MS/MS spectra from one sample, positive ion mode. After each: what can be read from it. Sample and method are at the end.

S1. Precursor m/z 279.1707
84.0447 (3, C4H6NO+), 86.0967 (33, C5H12N+), 103.0186 (3), 120.0810 (9, C8H10N+), 130.0491 (4, C5H8NO3+), 147.0825 (4), 166.0881 (20), 227.1772 (5), 231.0669 (3), 233.1660 (10, C14H21N2O+), 242.1903 (3), 243.1469 (3, C15H19N2O+), 244.1303 (3, C15H18NO2+), 279.1699 (100, precursor)
Assignment: C15H23N2O3+; most likely C15H22N2O3 as [M+H]+. No structure assigned. Estimated probability 0.86. RT 2.5 min.

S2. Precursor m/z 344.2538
86.0968 (6, C5H12N+), 116.0722 (4, C5H10NO2+), 185.1646 (41, C10H21N2O+), 186.1674 (5), 213.1600 (100, C11H21N2O2+), 214.1625 (13), 227.1742 (8, C12H23N2O2+), 229.1547 (20, C11H21N2O3+), 231.1695 (16, C11H23N2O3+), 342.2388 (18), 344.2539 (33, precursor)
Assignment: Tentatively Ile-Val-Leu, CCC(C)C(N)C(=O)NC(C(=O)NC(CC(C)C)C(=O)O)C(C)C or a related isomer (C17H33N3O4, [M+H]+). Estimated probability 0.51. RT 2.6 min.

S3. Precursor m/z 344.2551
116.0729 (72), 118.0865 (26, C5H12NO2+), 142.1234 (32, C8H16NO+), 185.1671 (51), 199.1801 (42, C11H23N2O+), 213.1610 (54), 214.1642 (36), 221.1474 (21, C9H21N2O4+), 227.1355 (20), 227.1744 (83, C12H23N2O2+), 229.1543 (100, C11H21N2O3+), 231.1321 (35, C10H19N2O4+), 245.1902 (20), 342.2328 (24)
Assignment: C17H34N3O4+; most likely C17H33N3O4 as [M+H]+. No structure assigned. Likely class: Polypeptides. This scan alone may not settle the call. Estimated probability 0.92. RT 2.7 min.

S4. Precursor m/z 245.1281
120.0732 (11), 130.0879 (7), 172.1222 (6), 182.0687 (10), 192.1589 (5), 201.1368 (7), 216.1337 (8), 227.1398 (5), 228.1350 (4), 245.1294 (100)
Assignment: Tentative composition C14H17N2O2+. This scan alone may not settle the call. RT 2.7 min.

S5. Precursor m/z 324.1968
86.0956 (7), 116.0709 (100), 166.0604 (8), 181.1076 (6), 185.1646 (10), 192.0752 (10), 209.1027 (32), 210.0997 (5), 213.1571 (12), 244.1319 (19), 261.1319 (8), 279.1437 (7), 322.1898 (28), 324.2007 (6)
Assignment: Low-mass fragments fit 116.0709 C5H10NO2+, 86.0956 C5H12N+. RT 2.7 min.

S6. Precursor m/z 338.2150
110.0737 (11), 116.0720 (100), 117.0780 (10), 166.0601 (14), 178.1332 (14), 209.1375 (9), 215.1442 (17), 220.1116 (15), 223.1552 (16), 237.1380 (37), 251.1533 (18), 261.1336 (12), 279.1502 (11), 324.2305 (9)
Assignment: Low-mass fragments fit 116.0720 C5H10NO2+. Tentative formulas, best first: C15H32NO7+ (61% of fragment height). RT 2.9 min.

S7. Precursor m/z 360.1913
106.0492 (14, C3H8NO3+), 116.0739 (12), 118.0843 (12, C5H12NO2+), 147.0793 (9, C10H11O+), 165.0547 (9, C9H9O3+), 215.1110 (10), 216.1224 (11, C10H18NO4+), 217.0927 (15), 244.1249 (12), 263.1370 (100, C14H19N2O3+), 264.1447 (26), 341.1711 (11), 351.6940 (9), 360.1942 (70, precursor)
Assignment: Tentative composition C19H26N3O4+. Estimated probability 0.58. RT 3.0 min.
Structure candidates for C19H25N3O4 [M+H]+, most likely first: Pro-Pro-Phe, O=C(O)C(Cc1ccccc1)NC(=O)C1CCCN1C(=O)C1CCCN1, p=0.38; Pro-Phe-Pro, O=C(NC(Cc1ccccc1)C(=O)N1CCCC1C(=O)O)C1CCCN1, p=0.08; other, p=0.54

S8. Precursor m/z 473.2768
169.1342 (10, C9H17N2O+), 183.1477 (12, C10H19N2O+), 211.1428 (17, C11H19N2O2+), 217.1340 (11, C13H17N2O+), 219.1521 (9), 229.1545 (100, C11H21N2O3+), 230.1602 (14), 231.1699 (13, C11H23N2O3+), 245.1267 (15), 247.1487 (9, C19H19+), 263.1362 (19), 358.2092 (11, C20H28N3O3+), 376.2189 (10, C20H30N3O4+), 473.2733 (51, precursor)
Assignment: C25H37N4O5+; most likely C25H36N4O5 as [M+H]+. No structure assigned. This scan alone may not settle the call. Estimated probability 0.89. RT 3.1 min.
Structure candidates for C25H36N4O5 [M+H]+, most likely first: CCC(C)C(NC(=O)C1CCCN1C(=O)C(Cc1ccccc1)NC(=O)C1CCCN1)C(=O)O (in silico), p=0.15; CC(C)CC(NC(=O)C1CCCN1C(=O)C(Cc1ccccc1)NC(=O)C1CCCN1)C(=O)O (in silico), p=0.03; other, p=0.82

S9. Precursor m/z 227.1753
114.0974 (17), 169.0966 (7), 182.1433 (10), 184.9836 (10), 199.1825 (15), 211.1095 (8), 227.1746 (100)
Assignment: Tentative composition C12H23N2O2+. This scan alone may not settle the call. RT 3.3 min.

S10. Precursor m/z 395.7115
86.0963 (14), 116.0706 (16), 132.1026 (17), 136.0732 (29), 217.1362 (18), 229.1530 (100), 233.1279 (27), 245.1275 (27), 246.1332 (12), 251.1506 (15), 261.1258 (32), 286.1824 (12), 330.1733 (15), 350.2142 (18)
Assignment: Low-mass fragments fit 116.0706 C5H10NO2+, 86.0963 C5H12N+. RT 3.4 min.

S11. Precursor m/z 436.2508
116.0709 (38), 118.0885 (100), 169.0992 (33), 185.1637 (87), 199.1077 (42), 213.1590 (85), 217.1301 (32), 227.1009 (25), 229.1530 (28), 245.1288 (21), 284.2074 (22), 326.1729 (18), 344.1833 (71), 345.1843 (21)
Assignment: Low-mass fragments fit 116.0709 C5H10NO2+. RT 3.4 min.

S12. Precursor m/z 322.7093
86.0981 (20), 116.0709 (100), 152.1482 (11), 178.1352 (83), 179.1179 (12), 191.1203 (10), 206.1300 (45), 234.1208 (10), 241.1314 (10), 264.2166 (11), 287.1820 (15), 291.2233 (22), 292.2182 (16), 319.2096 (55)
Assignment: Low-mass fragments fit 116.0709 C5H10NO2+, 86.0981 C5H12N+. Possible markers: 86.0981 (leucine or isoleucine immonium). RT 3.6 min.

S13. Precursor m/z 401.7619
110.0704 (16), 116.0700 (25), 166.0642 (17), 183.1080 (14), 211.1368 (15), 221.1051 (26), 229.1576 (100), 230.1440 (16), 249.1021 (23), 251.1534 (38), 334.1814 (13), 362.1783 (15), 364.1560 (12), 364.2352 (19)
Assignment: Low-mass fragments fit 116.0700 C5H10NO2+. RT 3.6 min.

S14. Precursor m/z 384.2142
116.0611 (79), 118.0868 (55, C5H12NO2+), 128.0957 (57), 174.0854 (58, C6H12N3O3+), 197.1248 (57), 211.1753 (76), 215.1347 (95), 227.0916 (78, C11H15O5+), 229.1562 (57), 267.1269 (100), 272.1484 (81, C13H22NO5+), 297.1820 (81, C15H25N2O4+), 338.1703 (67, C16H24N3O5+), 382.2750 (55)
Assignment: C18H30N3O6+; most likely C18H29N3O6 as [M+H]+. No structure assigned. This scan alone may not settle the call. Estimated probability 0.89. RT 3.7 min.

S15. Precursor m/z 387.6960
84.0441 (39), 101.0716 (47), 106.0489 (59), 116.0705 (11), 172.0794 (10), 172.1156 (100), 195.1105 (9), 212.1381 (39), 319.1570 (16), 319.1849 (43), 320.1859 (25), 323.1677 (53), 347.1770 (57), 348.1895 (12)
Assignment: Low-mass fragments fit 116.0705 C5H10NO2+, 106.0489 C3H8NO3+, 101.0716 C4H9N2O+. RT 3.8 min.

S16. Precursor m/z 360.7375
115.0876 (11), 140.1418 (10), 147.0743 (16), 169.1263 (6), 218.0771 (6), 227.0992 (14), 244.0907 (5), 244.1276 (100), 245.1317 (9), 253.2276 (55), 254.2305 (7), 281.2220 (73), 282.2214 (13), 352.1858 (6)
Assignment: Low-mass fragments fit 140.1418 C9H18N+, 115.0876 C5H11N2O+. RT 3.8 min.

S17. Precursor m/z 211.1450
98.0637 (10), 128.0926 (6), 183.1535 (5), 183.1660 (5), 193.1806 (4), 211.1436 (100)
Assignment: Tentative composition C11H19N2O2+. RT 3.8 min.

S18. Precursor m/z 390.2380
130.0654 (33, C9H8N+), 131.0685 (23), 140.1443 (56, C9H18N+), 158.1069 (20), 184.1367 (19), 229.1526 (29, C11H21N2O3+), 244.0953 (25, C14H14NO3+), 275.1087 (19), 287.2137 (34, C18H27N2O+), 291.1718 (46, C16H23N2O3+), 315.2086 (35, C19H27N2O2+), 319.1867 (23, C19H27O4+), 372.1934 (24), 390.2348 (100, precursor)
Assignment: Tentative composition C21H32N3O4+. This scan alone may not settle the call. Estimated probability 0.71. RT 3.9 min.

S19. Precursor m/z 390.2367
132.0775 (12, C4H10N3O2+), 149.0266 (11), 183.1496 (11, C10H19N2O+), 188.1503 (47), 229.1491 (10), 245.1682 (11), 256.1526 (11, C13H22NO4+), 273.1613 (10, C16H21N2O2+), 277.1369 (17), 277.1558 (36), 278.1303 (10), 373.2424 (18), 388.2654 (12), 390.2372 (100, precursor)
Assignment: Tentative composition C21H32N3O4+. This scan alone may not settle the call. Estimated probability 0.76. RT 4.0 min.

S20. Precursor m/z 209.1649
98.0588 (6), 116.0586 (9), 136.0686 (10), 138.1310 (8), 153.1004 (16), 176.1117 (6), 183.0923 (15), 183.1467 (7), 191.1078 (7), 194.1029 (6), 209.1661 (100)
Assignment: Composition C12H21N2O+; not identified further. This scan alone may not settle the call. RT 4.1 min.

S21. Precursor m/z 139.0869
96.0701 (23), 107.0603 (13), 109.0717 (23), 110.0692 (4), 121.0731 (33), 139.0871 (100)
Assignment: Tentative composition C7H11N2O+. RT 4.1 min.

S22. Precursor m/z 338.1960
93.0339 (3, C6H5O+), 111.0847 (3), 114.0552 (4, C5H8NO2+), 156.0203 (2), 168.0757 (2), 181.1415 (2), 183.1379 (3, C11H19O2+), 198.0729 (4), 232.0759 (3), 249.1518 (3), 249.1860 (2, C16H25O2+), 292.1878 (22, C17H26NO3+), 293.1969 (5), 338.1959 (100, precursor)
Assignment: Tentative composition C18H28NO5+. This scan alone may not settle the call. Estimated probability 0.74. RT 4.1 min.

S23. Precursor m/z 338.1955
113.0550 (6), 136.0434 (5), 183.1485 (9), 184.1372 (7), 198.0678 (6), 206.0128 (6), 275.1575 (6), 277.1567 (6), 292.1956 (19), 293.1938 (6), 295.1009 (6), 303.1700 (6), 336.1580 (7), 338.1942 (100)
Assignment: Tentative composition C18H28NO5+. This scan alone may not settle the call. RT 4.1 min.

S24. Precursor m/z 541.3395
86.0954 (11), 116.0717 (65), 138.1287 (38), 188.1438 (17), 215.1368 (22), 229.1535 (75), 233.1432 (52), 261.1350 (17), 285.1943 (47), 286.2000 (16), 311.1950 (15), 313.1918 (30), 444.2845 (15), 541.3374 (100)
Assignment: Low-mass fragments fit 138.1287 C9H16N+, 116.0717 C5H10NO2+, 86.0954 C5H12N+. Possible markers: 86.0954 (leucine or isoleucine immonium). RT 4.2 min.

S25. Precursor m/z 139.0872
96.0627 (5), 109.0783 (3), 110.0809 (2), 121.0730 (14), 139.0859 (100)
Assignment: Composition C7H11N2O+; not identified further. This scan alone may not settle the call. RT 4.2 min.

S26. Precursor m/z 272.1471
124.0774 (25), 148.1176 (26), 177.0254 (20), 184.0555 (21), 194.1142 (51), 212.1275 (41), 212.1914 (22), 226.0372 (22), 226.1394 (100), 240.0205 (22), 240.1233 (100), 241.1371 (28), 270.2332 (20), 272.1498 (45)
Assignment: Tentative composition C13H22NO5+. This scan alone may not settle the call. RT 4.4 min.

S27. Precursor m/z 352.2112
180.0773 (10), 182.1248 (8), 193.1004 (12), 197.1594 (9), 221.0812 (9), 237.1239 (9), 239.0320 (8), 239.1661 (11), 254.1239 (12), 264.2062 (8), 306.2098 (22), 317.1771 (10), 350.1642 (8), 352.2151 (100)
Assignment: Tentative composition C19H30NO5+. RT 4.5 min.

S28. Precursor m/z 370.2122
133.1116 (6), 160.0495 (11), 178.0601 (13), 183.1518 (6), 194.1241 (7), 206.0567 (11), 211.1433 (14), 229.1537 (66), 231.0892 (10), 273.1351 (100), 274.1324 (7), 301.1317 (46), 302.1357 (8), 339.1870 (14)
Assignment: Tentative formulas, best first: C21H28N3O3+ (68% of fragment height). RT 4.5 min.

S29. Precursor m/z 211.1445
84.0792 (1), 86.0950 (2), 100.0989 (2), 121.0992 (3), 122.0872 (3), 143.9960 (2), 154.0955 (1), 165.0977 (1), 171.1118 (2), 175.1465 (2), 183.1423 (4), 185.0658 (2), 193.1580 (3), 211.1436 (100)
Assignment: Tentative composition C11H19N2O2+. This scan alone may not settle the call. RT 4.7 min.

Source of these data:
Organism or sample type: Staphylococcus pasteuri
Acquired on: maXis
Preparation in this study: Cultures in Tryptic Soy Broth, freeze-thawed to lyse cells, supernatant cleaned with Phree phospholipid removal plate using methanol, dried, resuspended in methanol with internal standard; LC-MS/MS on maXis qTOF.
Extract: methanol
Medium: Tryptic Soy Broth
Setting: healthy human skin isolate
Material: bacterial culture supernatant extract
Study: Staphylococcus healthy skin isolates
